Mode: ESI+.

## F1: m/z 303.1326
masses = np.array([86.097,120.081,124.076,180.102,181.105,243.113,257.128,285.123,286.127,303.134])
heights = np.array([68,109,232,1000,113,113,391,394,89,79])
ann = ["C5H12N+","C8H10N+ (C8H9NO4 lost)","C7H10NO+ (C9H9NO3 lost)","C10H14NO2+ (C6H5NO2 lost)","","C14H15N2O2+ (C2H4O2 lost)","C15H17N2O2+ (CH2O2 lost)","C16H17N2O3+ (H2O lost)","","C16H19N2O4+ precursor"]
What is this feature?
C16H19N2O4+; most likely C16H18N2O4 as [M+H]+. No structure assigned. A better scan would help confirm this. Confidence 0.71. It comes off at 183 s.

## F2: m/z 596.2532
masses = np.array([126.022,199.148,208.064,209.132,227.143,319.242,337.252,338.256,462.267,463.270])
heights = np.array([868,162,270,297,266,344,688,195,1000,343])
ann = ["C2H8NO3S+","C15H19+","C7H14NO4S+","C16H17+","C16H19O+","C24H31+","C24H33O+","","C22H40NO9+ (C4H6OS2 lost)",""]
Best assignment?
[M+H]+ of C26H45NO10S2; a weak lead is 3-Sulfocholyltaurine, CC(CCC(=O)NCCS(=O)(=O)O)C1CCC2C3C(O)CC4CC(OS(=O)(=O)O)CCC4(C)C3CC(O)C12C or something close to it. Class: Steroids and steroid derivatives. Confidence 0.52. It comes off at 185 s.
Structure candidates for C26H45NO10S2 [M+H]+, most likely first: 3-Sulfocholyltaurine, CC(CCC(=O)NCCS(=O)(=O)O)C1CCC2C3C(O)CC4CC(OS(=O)(=O)O)CCC4(C)C3CC(O)C12C 40% | CC(CCC(=O)NCCS(=O)(=O)O)C1CCC2C3C(OS(=O)(=O)O)CC4CC(O)CCC4(C)C3CC(O)C12C 13% | CC(CCC(=O)NCCS(=O)(=O)O)C1CCC2C3C(OS(=O)(=O)O)C(O)C4CC(O)CCC4(C)C3CCC12C 6% | other 41%

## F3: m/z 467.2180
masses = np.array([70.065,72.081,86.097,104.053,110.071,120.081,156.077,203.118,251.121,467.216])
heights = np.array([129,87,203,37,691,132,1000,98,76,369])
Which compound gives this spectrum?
By mass alone: 120.081 C8H10N+, 86.097 C5H12N+, 72.081 C4H10N+, 70.065 C4H8N+. It comes off at 172 s.

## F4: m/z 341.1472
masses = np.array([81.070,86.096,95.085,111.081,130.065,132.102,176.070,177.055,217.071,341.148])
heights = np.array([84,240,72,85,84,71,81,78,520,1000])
ann = ["C6H9+","C5H12N+","C7H11+","C7H11O+","C9H8N+","C6H14NO2+","C10H10NO2+ (C9H11NO2 lost)","C10H9O3+ (C9H12N2O lost)","","C19H21N2O4+ precursor"]
Annotation?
Best ion formula, uncertain: C19H21N2O4+. Another ion of the same compound would help confirm this. Confidence 0.65. It comes off at 180 s.

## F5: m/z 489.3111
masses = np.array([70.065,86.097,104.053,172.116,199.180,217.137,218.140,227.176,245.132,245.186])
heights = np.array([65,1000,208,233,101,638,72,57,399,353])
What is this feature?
By mass alone: 86.097 C5H12N+, 70.065 C4H8N+. It comes off at 180 s.

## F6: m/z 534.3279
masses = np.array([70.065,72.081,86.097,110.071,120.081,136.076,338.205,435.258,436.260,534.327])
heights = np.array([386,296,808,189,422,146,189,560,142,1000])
ann = ["C4H8N+","C4H10N+","C5H12N+","C5H8N3+","C8H10N+","C8H10NO+","","","","C25H45N5NaO6+ precursor"]
Which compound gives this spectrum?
C25H45N5NaO6+; most likely C25H45N5O6 as [M+Na]+. No structure assigned. Class: Polypeptides. Another ion of the same compound would help confirm this. Confidence 0.89. It comes off at 167 s.

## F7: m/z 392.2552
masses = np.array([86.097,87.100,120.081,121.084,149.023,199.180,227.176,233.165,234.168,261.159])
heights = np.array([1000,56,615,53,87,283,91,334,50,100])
ann = ["C5H12N+","","C8H10N+","","C8H5O3+","C11H23N2O+ (C10H11NO3 lost)","C12H23N2O2+ (C9H11NO2 lost)","C14H21N2O+ (C7H13NO3 lost)","","C15H21N2O2+ (C6H13NO2 lost)"]
Which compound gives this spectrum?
[M+H]+ of C21H33N3O4; a weak lead is Leu-Ile-Phe, CCC(C)C(NC(=O)C(N)CC(C)C)C(=O)NC(Cc1ccccc1)C(=O)O or something close to it. Class: Polypeptides. Confidence 0.52. It comes off at 175 s.
Structure candidates for C21H33N3O4 [M+H]+, most likely first: Leu-Leu-Phe, CC(C)CC(N)C(=O)NC(CC(C)C)C(=O)NC(Cc1ccccc1)C(=O)O 14% | Ile-Leu-Phe, CCC(C)C(N)C(=O)NC(CC(C)C)C(=O)NC(Cc1ccccc1)C(=O)O 5% | Ile-Ile-Phe, CCC(C)C(N)C(=O)NC(C(=O)NC(Cc1ccccc1)C(=O)O)C(C)CC 4% | Leu-Ile-Phe, CCC(C)C(NC(=O)C(N)CC(C)C)C(=O)NC(Cc1ccccc1)C(=O)O 3% | other 74%

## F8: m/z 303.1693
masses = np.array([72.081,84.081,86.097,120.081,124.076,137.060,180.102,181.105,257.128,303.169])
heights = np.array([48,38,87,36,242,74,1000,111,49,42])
ann = ["C4H10N+","","C5H12N+","","C7H10NO+ (C10H13NO2 lost)","C8H9O2+ (C9H14N2O lost)","C10H14NO2+ (C7H9NO lost)","","C15H17N2O2+ (C2H6O lost)","C17H23N2O3+ precursor"]
Annotation?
Best ion formula, uncertain: C17H23N2O3+. Confidence 0.53. It comes off at 166 s.

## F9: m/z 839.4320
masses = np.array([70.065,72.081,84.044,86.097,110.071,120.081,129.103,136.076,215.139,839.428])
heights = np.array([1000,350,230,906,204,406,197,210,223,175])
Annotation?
By mass alone: 129.103 C6H13N2O+, 120.081 C8H10N+, 86.097 C5H12N+, 84.044 C4H6NO+, 72.081 C4H10N+, 70.065 C4H8N+. It comes off at 169 s.

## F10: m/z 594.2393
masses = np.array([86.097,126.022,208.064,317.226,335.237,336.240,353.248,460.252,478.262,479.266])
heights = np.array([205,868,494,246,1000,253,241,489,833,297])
ann = ["C5H12N+","C2H8NO3S+","C7H14NO4S+","C24H29+","C24H31O+","","C24H33O2+","C22H38NO9+ (C4H6OS2 lost)","C22H40NO10+ (C4H4S2 lost)",""]
Which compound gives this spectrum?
C26H44NO10S2+; most likely C26H43NO10S2 as [M+H]+. No structure assigned. Class: Steroids and steroid derivatives. Confidence 0.75. It comes off at 181 s.

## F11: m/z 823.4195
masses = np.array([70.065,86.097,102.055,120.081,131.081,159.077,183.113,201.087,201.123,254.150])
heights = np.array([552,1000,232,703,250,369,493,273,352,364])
ann = ["C4H8N+","C5H12N+","C4H8NO2+","C8H10N+","C5H11N2O2+","C6H11N2O3+","C9H15N2O2+","","C9H17N2O3+","C12H20N3O3+"]
Annotation?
Best ion formula, uncertain: C37H59N8O13+. Confidence 0.78. It comes off at 167 s.

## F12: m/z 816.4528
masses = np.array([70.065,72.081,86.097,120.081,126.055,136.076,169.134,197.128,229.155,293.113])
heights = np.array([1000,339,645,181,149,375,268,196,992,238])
ann = ["C4H8N+","C4H10N+","C5H12N+","C8H10N+","C6H8NO2+","C8H10NO+","C9H17N2O+","C10H17N2O2+","C11H21N2O3+",""]
What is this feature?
C40H62N7O11+; most likely C40H61N7O11 as [M+H]+. No structure assigned. Class: Carboxylic acids and derivatives. Confidence 0.87. It comes off at 179 s.

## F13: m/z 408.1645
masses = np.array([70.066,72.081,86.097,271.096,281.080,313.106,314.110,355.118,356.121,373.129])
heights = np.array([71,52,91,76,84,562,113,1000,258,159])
ann = ["","","","C16H15O4+ (C4H11NO4 lost)","C17H13O4+ (C3H13NO4 lost)","C18H17O5+ (C2H9NO3 lost)","","C20H19O6+ (2 H2O + NH3 lost)","","C20H21O7+ (H2O + NH3 lost)"]
Annotation?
C20H26NO8+; most likely C20H22O8 as [M+NH4]+. No structure assigned. Confidence 0.73. It comes off at 183 s.
Structure candidates for C20H22O8 [M+NH4]+, most likely first: COc1cc(CCC(=O)O)cc(-c2cc(CCC(=O)O)cc(OC)c2O)c1O 43% | COc1ccc(-c2c(C(=O)O)cc(OC)c(OC)c2OC)c(CCC(=O)O)c1 5% | other 52%

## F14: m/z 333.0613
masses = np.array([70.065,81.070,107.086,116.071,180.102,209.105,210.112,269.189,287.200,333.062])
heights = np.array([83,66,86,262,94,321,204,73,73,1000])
ann = ["C4H8N+","C6H9+","C8H11+","C5H10NO2+","C10H14NO2+ (C2N3NaO2S lost)","C9H13N4O2+ (C3HNaO2S lost)","C9H14N4O2+•","","","C12H14N4NaO4S+ precursor"]
What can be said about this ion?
[M+Na]+ of C12H14N4O4S; best candidate, uncertain: Sulfadimethoxine, COc1cc(NS(=O)(=O)c2ccc(N)cc2)nc(OC)n1. Another ion of the same compound would help confirm this. Confidence 0.50. It comes off at 188 s.

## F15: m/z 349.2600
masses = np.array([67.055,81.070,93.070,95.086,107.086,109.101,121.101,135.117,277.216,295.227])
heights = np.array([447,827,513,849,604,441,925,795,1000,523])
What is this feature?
By mass alone: 135.117 C10H15+, 121.101 C9H13+, 109.101 C8H13+, 107.086 C8H11+, 95.086 C7H11+, 93.070 C7H9+, 81.070 C6H9+, 67.055 C5H7+. Candidate ion formulas, none certain: C19H33N4O2+ (96% of fragment height). It comes off at 183 s.

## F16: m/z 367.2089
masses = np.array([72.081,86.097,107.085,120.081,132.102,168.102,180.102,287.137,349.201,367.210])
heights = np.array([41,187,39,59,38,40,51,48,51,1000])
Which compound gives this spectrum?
By mass alone: 120.081 C8H10N+, 107.085 C8H11+, 86.097 C5H12N+, 72.081 C4H10N+. It comes off at 189 s.

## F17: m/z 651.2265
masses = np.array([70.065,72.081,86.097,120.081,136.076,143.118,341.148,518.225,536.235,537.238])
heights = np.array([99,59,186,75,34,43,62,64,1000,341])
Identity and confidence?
By mass alone: 120.081 C8H10N+, 86.097 C5H12N+, 72.081 C4H10N+, 70.065 C4H8N+. Candidate ion formulas, none certain: C25H40N4O14P+ (100% of fragment height). It comes off at 186 s.

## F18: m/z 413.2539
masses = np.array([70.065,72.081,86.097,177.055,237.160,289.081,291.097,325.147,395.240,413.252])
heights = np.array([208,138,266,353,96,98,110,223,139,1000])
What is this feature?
By mass alone: 86.097 C5H12N+, 72.081 C4H10N+, 70.065 C4H8N+. It comes off at 178 s.

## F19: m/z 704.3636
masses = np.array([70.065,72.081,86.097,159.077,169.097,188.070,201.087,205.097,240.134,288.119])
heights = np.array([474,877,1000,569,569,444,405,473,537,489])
ann = ["C4H8N+","C4H10N+","C5H12N+","C6H11N2O3+","C8H13N2O2+","C11H10NO2+","C8H13N2O4+","C11H13N2O2+","C11H18N3O3+","C11H18N3O6+"]
What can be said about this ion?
C33H50N7O10+; most likely C33H49N7O10 as [M+H]+. No structure assigned. Confidence 0.80. It comes off at 167 s.

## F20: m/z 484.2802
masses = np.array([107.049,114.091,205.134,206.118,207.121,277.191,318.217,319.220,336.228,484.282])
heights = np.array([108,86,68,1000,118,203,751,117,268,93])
ann = ["C7H7O+","C6H12NO+","C12H17N2O+","C12H16NO2+","","C16H25N2O2+","C18H28N3O2+ (C9H10O3 lost)","","C18H30N3O3+ (C9H8O2 lost)","C27H38N3O5+ precursor"]
What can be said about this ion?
[M+H]+ of C27H37N3O5; best candidate, uncertain: CC(=O)NCCCCN(CCCNC(=O)CCc1ccc(O)cc1)C(=O)CCc1ccc(O)cc1. Class: Phenols. Confidence 0.66. It comes off at 169 s.
Structure candidates for C27H37N3O5 [M+H]+, most likely first: CC(=O)NCCCCN(CCCNC(=O)CCc1ccc(O)cc1)C(=O)CCc1ccc(O)cc1 66% | other 34%

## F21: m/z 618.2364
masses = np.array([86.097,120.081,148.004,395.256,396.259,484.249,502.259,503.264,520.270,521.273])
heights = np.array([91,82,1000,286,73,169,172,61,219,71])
ann = ["C5H12N+","C8H10N+","","","","","","","C26H43NNaO6S+ (H2O4S lost)",""]
What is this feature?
[M+Na]+ of C26H45NO10S2; a weak lead is 3-Sulfocholyltaurine, CC(CCC(=O)NCCS(=O)(=O)O)C1CCC2C3C(O)CC4CC(OS(=O)(=O)O)CCC4(C)C3CC(O)C12C or something close to it. Class: Steroids and steroid derivatives. Confidence 0.52. It comes off at 185 s.
Structure candidates for C26H45NO10S2 [M+Na]+, most likely first: 3-Sulfocholyltaurine, CC(CCC(=O)NCCS(=O)(=O)O)C1CCC2C3C(O)CC4CC(OS(=O)(=O)O)CCC4(C)C3CC(O)C12C 14% | CC(CCC(=O)NCCS(=O)(=O)O)C1CCC2C3C(OS(=O)(=O)O)CC4CC(O)CCC4(C)C3CC(O)C12C 9% | CC(CCC(=O)NCCS(=O)(=O)O)C1CCC2C3C(OS(=O)(=O)O)C(O)C4CC(O)CCC4(C)C3CCC12C 7% | other 70%

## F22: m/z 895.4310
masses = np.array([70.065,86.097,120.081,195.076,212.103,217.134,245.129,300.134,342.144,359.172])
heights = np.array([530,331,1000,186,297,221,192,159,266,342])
ann = ["C4H8N+","C5H12N+","C8H10N+","C9H11N2O3+","C9H14N3O3+","C13H17N2O+","C14H17N2O2+","C16H18N3O3+","",""]
Which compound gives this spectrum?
C42H59N10O12+; most likely C42H58N10O12 as [M+H]+. No structure assigned. Confidence 0.80. It comes off at 175 s.

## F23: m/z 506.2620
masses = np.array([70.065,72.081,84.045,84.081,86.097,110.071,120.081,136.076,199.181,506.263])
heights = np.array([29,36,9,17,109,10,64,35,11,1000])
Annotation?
By mass alone: 120.081 C8H10N+, 86.097 C5H12N+, 84.081 C5H10N+, 84.045 C4H6NO+, 72.081 C4H10N+, 70.065 C4H8N+. It comes off at 170 s.

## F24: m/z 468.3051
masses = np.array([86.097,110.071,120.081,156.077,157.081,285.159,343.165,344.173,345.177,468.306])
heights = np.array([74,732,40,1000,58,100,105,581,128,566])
ann = ["C5H12N+","C5H8N3+","C8H10N+","C6H10N3O2+","","","","","","C24H42N3O6+ precursor"]
Identity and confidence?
C24H42N3O6+; most likely C24H41N3O6 as [M+H]+. No structure assigned. A better scan would help confirm this. Confidence 0.80. It comes off at 181 s.

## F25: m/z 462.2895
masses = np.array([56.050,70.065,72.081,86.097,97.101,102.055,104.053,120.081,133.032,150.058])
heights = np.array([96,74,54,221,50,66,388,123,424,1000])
ann = ["C3H6N+","C4H8N+","C4H10N+","C5H12N+","C7H13+","C4H8NO2+","C4H10NS+","C8H10N+","C5H9O2S+","C5H12NO2S+"]
Best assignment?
Best ion formula, uncertain: C23H44NO6S+. A better scan would help confirm this. Confidence 0.68. It comes off at 178 s.

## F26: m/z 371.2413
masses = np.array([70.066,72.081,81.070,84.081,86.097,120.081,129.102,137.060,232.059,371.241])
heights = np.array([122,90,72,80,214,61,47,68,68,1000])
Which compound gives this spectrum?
By mass alone: 120.081 C8H10N+, 86.097 C5H12N+, 84.081 C5H10N+, 81.070 C6H9+, 72.081 C4H10N+, 70.066 C4H8N+. It comes off at 178 s.

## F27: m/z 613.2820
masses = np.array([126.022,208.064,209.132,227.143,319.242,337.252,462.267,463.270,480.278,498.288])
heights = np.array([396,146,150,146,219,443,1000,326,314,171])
ann = ["C2H8NO3S+","C7H14NO4S+","","C16H19O+","","","C22H40NO9+ (C4H9NOS2 lost)","","C22H42NO10+ (C4H7NS2 lost)",""]
Identity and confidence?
[M+NH4]+ of C26H45NO10S2; a weak lead is 3-Sulfocholyltaurine, CC(CCC(=O)NCCS(=O)(=O)O)C1CCC2C3C(O)CC4CC(OS(=O)(=O)O)CCC4(C)C3CC(O)C12C or something close to it. Class: Steroids and steroid derivatives. Confidence 0.52. It comes off at 185 s.
Structure candidates for C26H45NO10S2 [M+NH4]+, most likely first: 3-Sulfocholyltaurine, CC(CCC(=O)NCCS(=O)(=O)O)C1CCC2C3C(O)CC4CC(OS(=O)(=O)O)CCC4(C)C3CC(O)C12C 28% | CC(CCC(=O)NCCS(=O)(=O)O)C1CCC2C3C(OS(=O)(=O)O)CC4CC(O)CCC4(C)C3CC(O)C12C 14% | CC(CCC(=O)NCCS(=O)(=O)O)C1CCC2C3C(O)CC4CC(O)CCC4(C)C3CC(OS(=O)(=O)O)C12C (in silico) 3% | other 55%

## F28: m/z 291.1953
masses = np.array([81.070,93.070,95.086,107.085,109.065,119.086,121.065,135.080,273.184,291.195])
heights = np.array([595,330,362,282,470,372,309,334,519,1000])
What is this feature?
Mass differences fit H2O to 273.184. By mass alone: 119.086 C9H11+, 107.085 C8H11+, 95.086 C7H11+, 93.070 C7H9+, 81.070 C6H9+. It comes off at 181 s.

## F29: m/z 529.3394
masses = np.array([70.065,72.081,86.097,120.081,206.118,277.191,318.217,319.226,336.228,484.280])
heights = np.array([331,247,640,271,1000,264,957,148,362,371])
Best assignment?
Mass differences fit C2H7N to 484.280. By mass alone: 120.081 C8H10N+, 86.097 C5H12N+, 72.081 C4H10N+, 70.065 C4H8N+. It comes off at 171 s.

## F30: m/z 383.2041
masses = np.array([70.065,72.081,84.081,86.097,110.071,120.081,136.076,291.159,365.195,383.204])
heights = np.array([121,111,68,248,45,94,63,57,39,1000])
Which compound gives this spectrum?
Mass differences fit H2O to 365.195. By mass alone: 136.076 C8H10NO+, 120.081 C8H10N+, 110.071 C5H8N3+, 86.097 C5H12N+, 84.081 C5H10N+, 72.081 C4H10N+, 70.065 C4H8N+. Candidate ion formulas, none certain: C16H27N6O5+ (100% of fragment height). It comes off at 177 s.

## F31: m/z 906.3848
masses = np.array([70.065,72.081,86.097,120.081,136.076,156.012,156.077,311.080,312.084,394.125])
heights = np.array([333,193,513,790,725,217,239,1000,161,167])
ann = ["C4H8N+","C4H10N+","C5H12N+","C8H10N+","C8H10NO+","C6H6NO2S+","C6H10N3O2+","","",""]
Best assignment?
Best ion formula, uncertain: C48H56N7O9S+. Confidence 0.53. It comes off at 184 s.

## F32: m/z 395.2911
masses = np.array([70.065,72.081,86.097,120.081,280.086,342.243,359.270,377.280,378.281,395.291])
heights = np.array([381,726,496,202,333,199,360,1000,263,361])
ann = ["C4H8N+","C4H10N+","C5H12N+","C8H10N+","","C22H32NO2+ (2 H2O + NH3 lost)","C22H35N2O2+ (2 H2O lost)","C22H37N2O3+ (H2O lost)","","C22H39N2O4+ precursor"]
Which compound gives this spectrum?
C22H39N2O4+; most likely C22H38N2O4 as [M+H]+. No structure assigned. Confidence 0.89. It comes off at 174 s.

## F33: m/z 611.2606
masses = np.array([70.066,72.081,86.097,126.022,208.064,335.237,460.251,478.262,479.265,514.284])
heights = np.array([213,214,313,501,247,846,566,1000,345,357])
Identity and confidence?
By mass alone: 86.097 C5H12N+, 72.081 C4H10N+, 70.066 C4H8N+. It comes off at 187 s.

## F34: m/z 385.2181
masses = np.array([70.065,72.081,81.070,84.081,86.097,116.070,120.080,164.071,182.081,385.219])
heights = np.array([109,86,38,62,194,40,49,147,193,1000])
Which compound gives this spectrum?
By mass alone: 120.080 C8H10N+, 116.070 C5H10NO2+, 86.097 C5H12N+, 84.081 C5H10N+, 81.070 C6H9+, 72.081 C4H10N+, 70.065 C4H8N+. Candidate ion formulas, none certain: C15H33N2O9+ (93% of fragment height). It comes off at 174 s.

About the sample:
Species: Mus musculus
MS platform: Q Exactive
Preparation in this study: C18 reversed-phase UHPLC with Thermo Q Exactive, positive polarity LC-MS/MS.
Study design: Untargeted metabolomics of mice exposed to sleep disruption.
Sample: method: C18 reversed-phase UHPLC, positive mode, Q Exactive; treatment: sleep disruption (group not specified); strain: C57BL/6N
Project: ONR MouseStudy
